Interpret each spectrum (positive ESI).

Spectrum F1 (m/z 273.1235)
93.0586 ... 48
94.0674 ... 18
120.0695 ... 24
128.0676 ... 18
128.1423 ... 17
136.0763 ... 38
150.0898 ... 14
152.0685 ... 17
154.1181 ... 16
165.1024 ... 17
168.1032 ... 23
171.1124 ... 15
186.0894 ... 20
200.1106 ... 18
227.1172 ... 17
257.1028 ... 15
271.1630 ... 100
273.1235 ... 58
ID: By mass alone: 136.0763 C8H10NO+. Formula: undetermined. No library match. Retention 1.4 min.

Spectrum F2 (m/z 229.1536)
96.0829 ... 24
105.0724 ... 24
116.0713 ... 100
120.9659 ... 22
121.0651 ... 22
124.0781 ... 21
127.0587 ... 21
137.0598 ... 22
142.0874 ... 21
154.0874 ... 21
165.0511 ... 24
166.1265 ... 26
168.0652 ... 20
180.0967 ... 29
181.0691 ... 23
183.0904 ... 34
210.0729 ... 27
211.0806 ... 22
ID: Best ion formula, uncertain: C11H21N2O3+. This spectrum alone may not be enough to confirm it. Much of the strong signal is not assigned to this ion. Retention 1.3 min.

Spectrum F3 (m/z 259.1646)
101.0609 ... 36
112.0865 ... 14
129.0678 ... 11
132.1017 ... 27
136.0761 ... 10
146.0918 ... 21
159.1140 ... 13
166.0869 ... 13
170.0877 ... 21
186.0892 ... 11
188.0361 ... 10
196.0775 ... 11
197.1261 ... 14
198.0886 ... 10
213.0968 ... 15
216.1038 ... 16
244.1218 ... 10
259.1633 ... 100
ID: By mass alone: 112.0865 C5H10N3+. Formula: undetermined. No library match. Retention 0.8 min.

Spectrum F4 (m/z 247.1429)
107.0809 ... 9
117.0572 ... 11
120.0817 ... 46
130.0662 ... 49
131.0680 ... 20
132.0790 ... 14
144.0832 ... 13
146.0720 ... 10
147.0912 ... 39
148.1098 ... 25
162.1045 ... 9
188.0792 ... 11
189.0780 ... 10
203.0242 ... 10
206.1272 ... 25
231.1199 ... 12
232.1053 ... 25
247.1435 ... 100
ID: Best ion formula, uncertain: C14H19N2O2+. Retention 3.0 min.

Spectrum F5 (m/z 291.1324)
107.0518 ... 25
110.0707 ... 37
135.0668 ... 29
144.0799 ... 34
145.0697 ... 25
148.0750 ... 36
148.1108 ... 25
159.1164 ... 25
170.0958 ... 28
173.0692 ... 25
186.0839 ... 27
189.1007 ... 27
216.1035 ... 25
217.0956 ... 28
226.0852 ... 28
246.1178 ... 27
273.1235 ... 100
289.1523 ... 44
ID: Likely formula C15H18N2O4 ([M+H]+, ion C15H19N2O4+). Retention 3.1 min.

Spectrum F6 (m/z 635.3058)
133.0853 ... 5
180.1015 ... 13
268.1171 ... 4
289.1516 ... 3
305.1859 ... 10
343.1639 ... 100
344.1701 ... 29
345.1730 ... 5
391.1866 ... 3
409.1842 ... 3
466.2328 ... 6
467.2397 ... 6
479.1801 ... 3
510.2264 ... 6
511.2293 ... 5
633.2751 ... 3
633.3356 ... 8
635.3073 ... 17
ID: Best ion formula, uncertain: C34H43N4O8+. This spectrum alone may not be enough to confirm it. (p = 0.66). Retention 4.7 min.
Peak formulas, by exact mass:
- 180.1015 C10H14NO2+
- 305.1859 C17H25N2O3+
- 343.1639 C19H23N2O4+
- 466.2328 C26H32N3O5+ loss of C8H11NO3
- 510.2264 C32H32NO5+ loss of C2H11N3O3
- 511.2293 C29H35O8+ loss of C5H8N4
- 635.3073 C34H43N4O8+ (precursor)

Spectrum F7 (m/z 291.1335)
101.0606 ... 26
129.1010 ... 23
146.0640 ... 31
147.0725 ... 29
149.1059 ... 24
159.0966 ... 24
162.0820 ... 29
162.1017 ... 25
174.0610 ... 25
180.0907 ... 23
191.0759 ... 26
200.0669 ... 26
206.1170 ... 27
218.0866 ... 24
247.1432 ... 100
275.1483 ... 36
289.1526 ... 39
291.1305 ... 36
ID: Losses from the precursor: CO2 to 247.1432. By mass alone: 162.1017 C9H12N3+, 101.0606 C5H9O2+. Formula: undetermined. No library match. Retention 2.3 min.

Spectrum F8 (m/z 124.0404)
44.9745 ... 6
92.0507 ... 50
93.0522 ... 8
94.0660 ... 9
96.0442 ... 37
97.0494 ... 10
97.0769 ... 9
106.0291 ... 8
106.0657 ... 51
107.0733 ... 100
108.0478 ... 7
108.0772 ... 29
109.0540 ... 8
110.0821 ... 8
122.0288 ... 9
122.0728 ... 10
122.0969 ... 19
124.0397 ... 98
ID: Formula: undetermined. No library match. Retention 0.4 min.

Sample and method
Source: Homo sapiens
MS platform: maXis
Preparation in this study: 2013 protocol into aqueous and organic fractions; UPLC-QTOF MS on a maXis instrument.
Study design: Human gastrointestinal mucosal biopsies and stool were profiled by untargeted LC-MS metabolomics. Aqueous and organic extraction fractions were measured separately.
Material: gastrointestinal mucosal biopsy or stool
Method: aqueous extract, maXis
Dataset: Human dataset
Keywords: Human, Gastrointestinal tract
Accession: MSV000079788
